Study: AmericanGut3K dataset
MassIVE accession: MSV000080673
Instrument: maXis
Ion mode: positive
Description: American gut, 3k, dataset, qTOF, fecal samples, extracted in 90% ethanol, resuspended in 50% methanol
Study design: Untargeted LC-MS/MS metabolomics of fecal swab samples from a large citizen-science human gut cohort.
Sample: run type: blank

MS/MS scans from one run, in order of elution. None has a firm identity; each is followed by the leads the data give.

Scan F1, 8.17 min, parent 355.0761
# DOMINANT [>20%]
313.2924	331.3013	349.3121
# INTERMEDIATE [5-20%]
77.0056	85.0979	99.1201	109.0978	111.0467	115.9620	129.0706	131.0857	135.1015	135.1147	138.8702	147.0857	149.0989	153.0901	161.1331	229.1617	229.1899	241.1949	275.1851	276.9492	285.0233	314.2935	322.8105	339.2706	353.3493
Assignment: By mass alone: 135.1015 C6H15O3+, 131.0857 C10H11+, 129.0706 C10H9+. Formula: undetermined. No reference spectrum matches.

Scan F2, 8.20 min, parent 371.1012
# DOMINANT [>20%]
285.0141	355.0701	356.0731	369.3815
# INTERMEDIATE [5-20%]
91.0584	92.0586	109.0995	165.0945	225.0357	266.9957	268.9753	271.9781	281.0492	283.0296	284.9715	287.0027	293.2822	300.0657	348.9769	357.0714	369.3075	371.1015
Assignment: Reads as siloxane background ion. Confidence 0.95.

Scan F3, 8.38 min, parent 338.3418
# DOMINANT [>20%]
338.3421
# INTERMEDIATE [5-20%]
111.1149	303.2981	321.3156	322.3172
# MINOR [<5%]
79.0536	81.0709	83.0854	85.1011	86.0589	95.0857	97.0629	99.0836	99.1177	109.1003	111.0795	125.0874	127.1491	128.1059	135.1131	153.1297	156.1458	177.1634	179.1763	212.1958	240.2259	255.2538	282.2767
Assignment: Losses from the precursor: NH3 to 321.3156. Fragment formulas: 321.3156 C22H41O+, 128.1059 C7H14NO+, 111.0795 C7H11O+, 95.0857 C7H11+. Ion C22H44NO+, likely [M+H]+ of C22H43NO; structure open.

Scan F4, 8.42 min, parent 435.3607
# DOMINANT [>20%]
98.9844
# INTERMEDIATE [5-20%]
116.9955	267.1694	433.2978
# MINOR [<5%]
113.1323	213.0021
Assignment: Ion C24H52O4P+, likely [M+H]+ of C24H51O4P; structure open. Likely class: Organic phosphoric acids and derivatives. A better scan would help confirm this. Confidence 0.81.
Possible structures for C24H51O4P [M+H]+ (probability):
  0.35 Tris(2-ethylhexyl)phosphate, CCCCC(CC)COP(=O)(OCC(CC)CCCC)OCC(CC)CCCC
  0.06 didodecyl hydrogen phosphate, CCCCCCCCCCCCOP(=O)(O)OCCCCCCCCCCCC
  0.03 trioctyl phosphate, CCCCCCCCOP(=O)(OCCCCCCCC)OCCCCCCCC
  0.56 none of these

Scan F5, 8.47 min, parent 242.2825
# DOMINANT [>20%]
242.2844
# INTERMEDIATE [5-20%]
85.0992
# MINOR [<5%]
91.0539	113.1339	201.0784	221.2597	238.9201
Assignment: Composition C16H36N+; not identified further. A better scan would help confirm this.

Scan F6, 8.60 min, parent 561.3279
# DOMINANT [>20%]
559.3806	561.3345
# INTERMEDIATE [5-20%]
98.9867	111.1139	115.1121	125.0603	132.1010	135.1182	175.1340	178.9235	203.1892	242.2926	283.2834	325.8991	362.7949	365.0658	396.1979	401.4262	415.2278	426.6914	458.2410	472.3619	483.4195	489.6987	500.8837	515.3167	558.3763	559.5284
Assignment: By mass alone: 125.0603 C7H9O2+, 115.1121 C7H15O+. Formula: undetermined. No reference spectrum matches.

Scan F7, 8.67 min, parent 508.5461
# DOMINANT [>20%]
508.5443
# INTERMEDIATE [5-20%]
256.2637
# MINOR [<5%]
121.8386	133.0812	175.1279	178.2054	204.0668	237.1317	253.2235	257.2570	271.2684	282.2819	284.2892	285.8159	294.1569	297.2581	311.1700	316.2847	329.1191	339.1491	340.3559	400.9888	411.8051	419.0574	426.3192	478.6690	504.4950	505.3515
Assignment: Fragment formulas: 340.3559 C22H46NO+, 256.2637 C16H34NO+. Ion formula probably C34H70NO+.

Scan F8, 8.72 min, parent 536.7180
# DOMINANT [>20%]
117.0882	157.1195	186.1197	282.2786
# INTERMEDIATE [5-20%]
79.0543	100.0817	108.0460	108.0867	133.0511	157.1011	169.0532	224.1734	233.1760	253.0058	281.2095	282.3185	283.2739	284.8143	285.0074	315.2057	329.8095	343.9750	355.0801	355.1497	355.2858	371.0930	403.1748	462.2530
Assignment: By mass alone: 157.1011 C12H13+, 79.0543 C6H7+. Formula: undetermined. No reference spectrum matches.

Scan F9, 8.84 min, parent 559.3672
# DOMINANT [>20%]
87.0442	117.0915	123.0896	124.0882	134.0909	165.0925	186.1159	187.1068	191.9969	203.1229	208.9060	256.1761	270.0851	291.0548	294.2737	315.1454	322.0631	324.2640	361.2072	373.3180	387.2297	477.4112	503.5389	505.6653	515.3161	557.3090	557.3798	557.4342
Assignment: By mass alone: 117.0915 C6H13O2+, 87.0442 C4H7O2+. Formula: undetermined. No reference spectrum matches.

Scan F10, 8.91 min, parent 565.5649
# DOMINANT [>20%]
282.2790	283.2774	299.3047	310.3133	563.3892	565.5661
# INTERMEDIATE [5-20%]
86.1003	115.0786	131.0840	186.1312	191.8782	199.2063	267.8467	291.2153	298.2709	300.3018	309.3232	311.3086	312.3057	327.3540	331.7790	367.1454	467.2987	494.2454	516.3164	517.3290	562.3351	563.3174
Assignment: Composition C36H73N2O2+; not identified further. A better scan would help confirm this.

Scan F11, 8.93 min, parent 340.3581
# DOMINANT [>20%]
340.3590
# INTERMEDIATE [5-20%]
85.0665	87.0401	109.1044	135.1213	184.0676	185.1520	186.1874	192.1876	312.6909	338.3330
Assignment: Ion formula probably C22H46NO+. A better scan would help confirm this.

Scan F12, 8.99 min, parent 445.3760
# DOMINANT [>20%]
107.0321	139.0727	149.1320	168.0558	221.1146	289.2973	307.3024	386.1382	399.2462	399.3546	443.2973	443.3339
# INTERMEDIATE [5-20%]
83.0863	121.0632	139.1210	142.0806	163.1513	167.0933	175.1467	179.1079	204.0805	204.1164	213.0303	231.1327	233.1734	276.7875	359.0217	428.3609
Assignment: By mass alone: 149.1320 C11H17+, 83.0863 C6H11+. Formula: undetermined. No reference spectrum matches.

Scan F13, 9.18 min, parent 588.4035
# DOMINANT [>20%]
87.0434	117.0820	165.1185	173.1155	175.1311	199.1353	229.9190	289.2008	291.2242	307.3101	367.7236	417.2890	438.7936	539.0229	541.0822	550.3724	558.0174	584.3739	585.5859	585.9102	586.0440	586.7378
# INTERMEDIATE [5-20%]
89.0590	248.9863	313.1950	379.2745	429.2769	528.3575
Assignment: By mass alone: 89.0590 C4H9O2+, 87.0434 C4H7O2+. Possible markers: 89.0590 (polyethylene glycol unit). Formula: undetermined. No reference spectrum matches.

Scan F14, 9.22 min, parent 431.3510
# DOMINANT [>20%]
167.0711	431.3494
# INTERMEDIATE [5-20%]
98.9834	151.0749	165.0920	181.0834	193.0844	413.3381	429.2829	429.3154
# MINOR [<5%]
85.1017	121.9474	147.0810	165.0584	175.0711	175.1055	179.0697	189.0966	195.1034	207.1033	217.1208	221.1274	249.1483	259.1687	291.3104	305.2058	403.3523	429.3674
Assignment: Losses from the precursor: H2O to 413.3381. Composition C28H47O3+; not identified further. A better scan would help confirm this.

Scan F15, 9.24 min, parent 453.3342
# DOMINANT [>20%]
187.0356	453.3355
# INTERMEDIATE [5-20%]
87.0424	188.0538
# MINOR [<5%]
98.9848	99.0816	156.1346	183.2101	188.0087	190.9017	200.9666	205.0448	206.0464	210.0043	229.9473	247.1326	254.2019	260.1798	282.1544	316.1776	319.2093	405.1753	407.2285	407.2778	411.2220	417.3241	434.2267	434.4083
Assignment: Composition C30H45O3+; not identified further. A better scan would help confirm this.

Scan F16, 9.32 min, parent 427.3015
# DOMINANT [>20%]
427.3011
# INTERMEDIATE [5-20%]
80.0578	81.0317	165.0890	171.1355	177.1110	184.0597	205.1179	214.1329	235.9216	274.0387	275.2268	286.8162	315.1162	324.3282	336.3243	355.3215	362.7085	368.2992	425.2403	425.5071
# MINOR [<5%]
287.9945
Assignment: Ion formula probably C22H44NaO6+. A better scan would help confirm this.

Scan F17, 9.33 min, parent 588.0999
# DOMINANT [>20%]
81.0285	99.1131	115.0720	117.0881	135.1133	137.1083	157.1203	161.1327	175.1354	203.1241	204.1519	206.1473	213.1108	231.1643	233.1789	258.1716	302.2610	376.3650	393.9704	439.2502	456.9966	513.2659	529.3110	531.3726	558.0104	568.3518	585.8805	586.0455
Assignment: By mass alone: 161.1327 C12H17+. Formula: undetermined. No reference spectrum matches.

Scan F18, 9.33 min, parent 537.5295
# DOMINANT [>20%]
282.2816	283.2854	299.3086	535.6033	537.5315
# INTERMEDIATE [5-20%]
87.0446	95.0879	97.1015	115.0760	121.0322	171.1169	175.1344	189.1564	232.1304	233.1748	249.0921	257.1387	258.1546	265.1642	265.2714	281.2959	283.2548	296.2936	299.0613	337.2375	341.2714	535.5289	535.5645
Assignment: By mass alone: 171.1169 C13H15+, 115.0760 C6H11O2+, 97.1015 C7H13+, 87.0446 C4H7O2+. Formula: undetermined. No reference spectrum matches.

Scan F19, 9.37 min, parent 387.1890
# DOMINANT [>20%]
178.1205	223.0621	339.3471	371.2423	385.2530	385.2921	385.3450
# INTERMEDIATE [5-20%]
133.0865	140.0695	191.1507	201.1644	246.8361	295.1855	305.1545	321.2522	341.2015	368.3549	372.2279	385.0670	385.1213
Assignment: Ion formula probably C21H27N2O5+. A better scan would help confirm this.
